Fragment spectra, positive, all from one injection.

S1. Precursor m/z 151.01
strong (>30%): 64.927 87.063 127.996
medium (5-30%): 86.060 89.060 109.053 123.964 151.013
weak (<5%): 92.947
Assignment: No confident match or formula. RT 335 s.

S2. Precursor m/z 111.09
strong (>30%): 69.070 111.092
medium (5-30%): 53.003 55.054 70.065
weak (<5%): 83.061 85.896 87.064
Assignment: Fragments with one fitting formula: 70.065 C4H8N+, 69.070 C5H9+, 55.054 C4H7+. Often a marker: 70.065 (proline immonium); isomers are possible. RT 338 s.

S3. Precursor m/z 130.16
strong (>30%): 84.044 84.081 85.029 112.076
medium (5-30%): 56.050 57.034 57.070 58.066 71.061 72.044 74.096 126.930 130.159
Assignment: Fragments with one fitting formula: 74.096 C4H12N+, 58.066 C3H8N+, 57.070 C4H9+. RT 338 s.

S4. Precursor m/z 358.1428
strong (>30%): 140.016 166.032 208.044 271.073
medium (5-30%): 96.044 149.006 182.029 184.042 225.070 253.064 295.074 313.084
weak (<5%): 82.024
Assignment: Fragments with one fitting formula: 96.044 C5H6NO+. RT 340 s.

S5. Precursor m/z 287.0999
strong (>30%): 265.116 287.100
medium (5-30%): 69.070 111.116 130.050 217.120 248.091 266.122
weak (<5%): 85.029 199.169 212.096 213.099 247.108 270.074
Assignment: Fragments with one fitting formula: 130.050 C5H8NO3+, 69.070 C5H9+. RT 340 s.

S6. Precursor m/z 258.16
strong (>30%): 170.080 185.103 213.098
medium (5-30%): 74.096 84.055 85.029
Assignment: Fragments with one fitting formula: 84.055 C3H6N3+, 74.096 C4H12N+. RT 341 s.

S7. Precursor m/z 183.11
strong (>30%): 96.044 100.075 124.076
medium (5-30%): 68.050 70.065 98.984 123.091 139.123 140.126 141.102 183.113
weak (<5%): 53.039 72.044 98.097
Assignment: Fragments with one fitting formula: 141.102 C7H13N2O+, 100.075 C5H10NO+, 70.065 C4H8N+. RT 342 s.

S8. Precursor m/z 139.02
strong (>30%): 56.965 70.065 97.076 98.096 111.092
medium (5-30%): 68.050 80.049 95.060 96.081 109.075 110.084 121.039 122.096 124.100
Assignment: No annotation. RT 343 s.

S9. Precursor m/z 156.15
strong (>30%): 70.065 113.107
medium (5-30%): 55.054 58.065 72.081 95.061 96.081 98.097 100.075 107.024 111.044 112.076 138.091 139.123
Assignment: Fragments with one fitting formula: 139.123 C8H15N2+, 98.097 C6H12N+, 96.081 C6H10N+, 72.081 C4H10N+, 70.065 C4H8N+, 58.065 C3H8N+, 55.054 C4H7+. Often a marker: 70.065 (proline immonium); isomers are possible. RT 343 s.

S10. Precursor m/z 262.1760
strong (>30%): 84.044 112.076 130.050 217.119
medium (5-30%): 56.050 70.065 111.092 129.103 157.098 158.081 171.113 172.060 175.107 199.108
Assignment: Fragments with one fitting formula: 171.113 C8H15N2O2+, 158.081 C7H12NO3+, 130.050 C5H8NO3+, 129.103 C6H13N2O+, 112.076 C6H10NO+, 111.092 C6H11N2+, 84.044 C4H6NO+, 70.065 C4H8N+, 56.050 C3H6N+. Often a marker: 84.044 (glutamate or glutamine fragment), 70.065 (proline immonium); isomers are possible. RT 344 s.

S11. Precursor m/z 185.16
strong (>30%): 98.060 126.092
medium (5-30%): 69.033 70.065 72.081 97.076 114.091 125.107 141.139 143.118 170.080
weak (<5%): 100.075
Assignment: No confident match or formula. RT 344 s.

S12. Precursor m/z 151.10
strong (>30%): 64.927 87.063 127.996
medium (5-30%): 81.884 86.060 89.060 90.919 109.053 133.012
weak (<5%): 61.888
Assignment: Fragments with one fitting formula: 86.060 C4H8NO+. RT 344 s.

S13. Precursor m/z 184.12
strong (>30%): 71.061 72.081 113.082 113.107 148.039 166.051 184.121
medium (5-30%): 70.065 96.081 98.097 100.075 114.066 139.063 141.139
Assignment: Fragments with one fitting formula: 114.066 C4H8N3O+, 113.107 C6H13N2+, 113.082 C4H9N4+, 71.061 C3H7N2+. RT 345 s.

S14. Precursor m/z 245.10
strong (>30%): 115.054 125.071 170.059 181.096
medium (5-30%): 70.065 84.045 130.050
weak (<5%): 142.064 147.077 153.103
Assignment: Fragments with one fitting formula: 125.071 C6H9N2O+, 115.054 C9H7+, 84.045 C4H6NO+, 70.065 C4H8N+. Often a marker: 84.045 (glutamate or glutamine fragment), 70.065 (proline immonium); isomers are possible. RT 345 s.

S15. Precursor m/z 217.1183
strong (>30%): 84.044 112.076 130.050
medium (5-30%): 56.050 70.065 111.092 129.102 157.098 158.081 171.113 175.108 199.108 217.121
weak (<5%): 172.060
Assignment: Fragments with one fitting formula: 171.113 C8H15N2O2+, 158.081 C7H12NO3+, 130.050 C5H8NO3+, 112.076 C6H10NO+, 111.092 C6H11N2+, 84.044 C4H6NO+, 70.065 C4H8N+, 56.050 C3H6N+. Often a marker: 84.044 (glutamate or glutamine fragment); isomers are possible. RT 345 s.

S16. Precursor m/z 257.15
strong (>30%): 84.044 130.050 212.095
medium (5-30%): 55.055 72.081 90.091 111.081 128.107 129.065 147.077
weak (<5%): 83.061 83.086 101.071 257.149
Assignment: Fragments with one fitting formula: 147.077 C5H11N2O3+, 130.050 C5H8NO3+, 129.065 C5H9N2O2+, 128.107 C7H14NO+, 111.081 C7H11O+, 90.091 C4H12NO+, 84.044 C4H6NO+, 72.081 C4H10N+, 55.055 C4H7+. Often a marker: 84.044 (glutamate or glutamine fragment); isomers are possible. RT 346 s.

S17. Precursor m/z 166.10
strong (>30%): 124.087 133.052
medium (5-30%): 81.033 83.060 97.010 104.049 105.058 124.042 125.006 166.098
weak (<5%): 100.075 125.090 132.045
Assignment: Not annotated. RT 346 s.

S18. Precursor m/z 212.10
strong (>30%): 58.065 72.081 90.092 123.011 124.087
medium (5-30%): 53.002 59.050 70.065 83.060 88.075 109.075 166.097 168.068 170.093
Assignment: Fragments with one fitting formula: 170.093 C7H12N3O2+, 90.092 C4H12NO+, 88.075 C4H10NO+, 83.060 C4H7N2+, 72.081 C4H10N+, 70.065 C4H8N+, 59.050 C3H7O+, 58.065 C3H8N+. Often a marker: 70.065 (proline immonium); isomers are possible. RT 346 s.

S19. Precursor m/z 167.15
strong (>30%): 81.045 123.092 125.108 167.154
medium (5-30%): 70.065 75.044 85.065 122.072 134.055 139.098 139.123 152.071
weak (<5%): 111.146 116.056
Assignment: Unknown. RT 346 s.

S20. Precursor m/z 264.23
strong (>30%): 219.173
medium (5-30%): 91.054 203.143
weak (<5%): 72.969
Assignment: No confident match or formula. RT 346 s.

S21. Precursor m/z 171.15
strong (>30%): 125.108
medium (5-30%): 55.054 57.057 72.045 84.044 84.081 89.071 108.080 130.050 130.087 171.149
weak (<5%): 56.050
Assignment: Fragments with one fitting formula: 125.108 C7H13N2+, 89.071 C3H9N2O+, 84.081 C5H10N+, 84.044 C4H6NO+, 72.045 C3H6NO+, 55.054 C4H7+. Often a marker: 84.044 (glutamate or glutamine fragment); isomers are possible. RT 348 s.

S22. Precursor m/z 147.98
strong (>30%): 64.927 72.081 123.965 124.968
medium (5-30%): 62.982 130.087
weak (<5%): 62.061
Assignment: Likely inorganic or metal-containing ion. RT 348 s.

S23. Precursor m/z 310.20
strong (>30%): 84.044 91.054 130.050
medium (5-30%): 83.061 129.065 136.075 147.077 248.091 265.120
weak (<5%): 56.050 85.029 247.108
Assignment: Fragments with one fitting formula: 136.075 C8H10NO+, 130.050 C5H8NO3+, 91.054 C7H7+, 84.044 C4H6NO+, 83.061 C4H7N2+. Often a marker: 91.054 (benzyl or tropylium), 84.044 (glutamate or glutamine fragment); isomers are possible. RT 351 s.

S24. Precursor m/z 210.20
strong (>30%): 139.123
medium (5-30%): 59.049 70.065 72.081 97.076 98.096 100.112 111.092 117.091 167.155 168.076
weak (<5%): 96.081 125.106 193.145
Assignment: No confident match or formula. RT 352 s.

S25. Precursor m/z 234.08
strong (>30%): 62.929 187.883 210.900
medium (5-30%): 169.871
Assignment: Likely inorganic or metal-containing ion. RT 352 s.

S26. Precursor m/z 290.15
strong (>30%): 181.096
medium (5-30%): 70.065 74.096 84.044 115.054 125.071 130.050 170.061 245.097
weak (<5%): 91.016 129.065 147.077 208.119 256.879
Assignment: Fragments with one fitting formula: 130.050 C5H8NO3+, 125.071 C6H9N2O+, 115.054 C9H7+, 84.044 C4H6NO+, 74.096 C4H12N+, 70.065 C4H8N+. Often a marker: 84.044 (glutamate or glutamine fragment), 70.065 (proline immonium); isomers are possible. RT 352 s.

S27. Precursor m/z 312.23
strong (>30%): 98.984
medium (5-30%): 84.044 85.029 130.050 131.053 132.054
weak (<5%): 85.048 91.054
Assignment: Fragments with one fitting formula: 130.050 C5H8NO3+, 85.029 C4H5O2+, 84.044 C4H6NO+. RT 353 s.

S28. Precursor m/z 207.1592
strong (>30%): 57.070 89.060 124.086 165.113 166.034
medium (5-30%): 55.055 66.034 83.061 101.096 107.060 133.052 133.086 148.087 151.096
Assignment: Fragments with one fitting formula: 165.113 C8H13N4+, 148.087 C8H10N3+, 133.086 C6H13O3+, 124.086 C6H10N3+, 107.060 C6H7N2+, 101.096 C6H13O+, 89.060 C4H9O2+, 83.061 C4H7N2+, 66.034 C4H4N+, 57.070 C4H9+. Often a marker: 133.086 (polyethylene glycol unit), 89.060 (polyethylene glycol unit); isomers are possible. RT 354 s.

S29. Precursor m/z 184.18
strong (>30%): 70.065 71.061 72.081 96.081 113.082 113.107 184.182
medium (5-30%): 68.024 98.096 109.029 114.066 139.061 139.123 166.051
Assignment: Fragments with one fitting formula: 139.123 C8H15N2+, 113.107 C6H13N2+, 98.096 C6H12N+, 96.081 C6H10N+, 72.081 C4H10N+, 71.061 C3H7N2+, 70.065 C4H8N+. Often a marker: 70.065 (proline immonium); isomers are possible. RT 358 s.

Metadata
Source: Homo sapiens
Instrument: Q Exactive
Study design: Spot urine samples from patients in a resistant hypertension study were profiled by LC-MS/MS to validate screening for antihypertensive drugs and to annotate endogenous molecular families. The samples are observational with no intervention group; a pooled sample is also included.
This injection: extract: chloroform/methanol/water (1:3:1); smoking: ExSmoker; method: pHILIC, Q Exactive, positive mode MS/MS; material: urine; clinical group: resistant hypertension patients
Study: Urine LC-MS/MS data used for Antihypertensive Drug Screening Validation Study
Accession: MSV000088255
